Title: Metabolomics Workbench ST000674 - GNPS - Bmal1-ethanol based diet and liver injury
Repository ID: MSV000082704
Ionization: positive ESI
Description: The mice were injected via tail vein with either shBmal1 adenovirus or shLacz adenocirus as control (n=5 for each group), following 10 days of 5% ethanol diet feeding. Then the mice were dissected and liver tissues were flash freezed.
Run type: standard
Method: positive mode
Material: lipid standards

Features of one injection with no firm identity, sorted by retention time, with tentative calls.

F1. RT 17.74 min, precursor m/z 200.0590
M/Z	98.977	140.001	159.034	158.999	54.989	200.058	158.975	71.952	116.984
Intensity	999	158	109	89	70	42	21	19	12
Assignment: Probably not a sample metabolite as such: calcium adduct ion, CaC7H14NO3+.

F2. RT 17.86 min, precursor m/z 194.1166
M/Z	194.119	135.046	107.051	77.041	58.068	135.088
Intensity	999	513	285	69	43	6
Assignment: Tentative composition C11H16NO2+. A better scan would help confirm this.
Annotated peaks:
  194.119: precursor
  135.046: C8H7O2+ (C3H9N lost)

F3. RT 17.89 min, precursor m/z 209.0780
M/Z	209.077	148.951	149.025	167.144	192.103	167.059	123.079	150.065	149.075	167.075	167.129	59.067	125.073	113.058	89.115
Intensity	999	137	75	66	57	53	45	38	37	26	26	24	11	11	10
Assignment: Precursor loses C3H2O3 to 123.079. Formula: undetermined. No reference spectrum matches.

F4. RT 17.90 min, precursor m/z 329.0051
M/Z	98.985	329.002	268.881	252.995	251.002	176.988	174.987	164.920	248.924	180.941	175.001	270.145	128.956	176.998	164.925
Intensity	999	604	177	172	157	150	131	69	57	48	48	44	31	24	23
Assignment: Formula: undetermined. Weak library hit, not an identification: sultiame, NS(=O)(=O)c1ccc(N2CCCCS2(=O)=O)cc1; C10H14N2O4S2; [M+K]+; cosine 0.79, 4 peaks.

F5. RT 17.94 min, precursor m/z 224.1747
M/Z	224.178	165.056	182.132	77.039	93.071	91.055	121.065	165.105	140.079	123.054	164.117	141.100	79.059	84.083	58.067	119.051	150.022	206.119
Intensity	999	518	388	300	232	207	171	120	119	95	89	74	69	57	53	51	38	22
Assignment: Low-mass fragments fit 77.039 C6H5+. Formula: undetermined. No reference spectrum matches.

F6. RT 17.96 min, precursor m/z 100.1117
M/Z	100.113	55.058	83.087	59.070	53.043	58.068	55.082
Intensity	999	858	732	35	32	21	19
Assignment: Ion formula C6H14N+; adduct and structure open.

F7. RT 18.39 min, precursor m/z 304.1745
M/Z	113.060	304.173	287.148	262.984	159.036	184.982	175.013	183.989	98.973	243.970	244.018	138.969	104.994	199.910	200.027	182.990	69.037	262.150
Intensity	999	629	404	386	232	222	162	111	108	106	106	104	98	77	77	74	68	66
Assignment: [M+NH4]+ of C14H22O6; best candidate, uncertain: C=C(C)C(=O)OCCOCCOCCOC(=O)C(=C)C.

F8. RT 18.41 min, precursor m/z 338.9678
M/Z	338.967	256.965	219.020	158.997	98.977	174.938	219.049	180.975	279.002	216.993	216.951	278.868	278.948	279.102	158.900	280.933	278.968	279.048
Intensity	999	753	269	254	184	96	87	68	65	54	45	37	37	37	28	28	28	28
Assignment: Reads as inorganic or metal-containing ion.

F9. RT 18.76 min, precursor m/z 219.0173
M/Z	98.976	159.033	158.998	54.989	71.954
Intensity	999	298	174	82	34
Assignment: Reads as metal adduct ion.

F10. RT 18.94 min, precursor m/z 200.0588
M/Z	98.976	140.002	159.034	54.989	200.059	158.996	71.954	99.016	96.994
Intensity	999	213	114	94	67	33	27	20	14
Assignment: Probably not a sample metabolite as such: calcium adduct ion, CaC7H14NO3+.

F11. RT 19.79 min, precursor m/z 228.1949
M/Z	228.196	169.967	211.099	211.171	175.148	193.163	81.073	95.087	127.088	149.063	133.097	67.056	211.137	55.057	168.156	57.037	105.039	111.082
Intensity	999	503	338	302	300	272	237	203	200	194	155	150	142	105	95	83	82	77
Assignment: Ion formula C13H26NO2+; adduct and structure open.

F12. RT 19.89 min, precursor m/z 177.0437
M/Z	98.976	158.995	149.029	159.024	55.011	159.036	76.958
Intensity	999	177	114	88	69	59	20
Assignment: Reads as metal adduct ion.
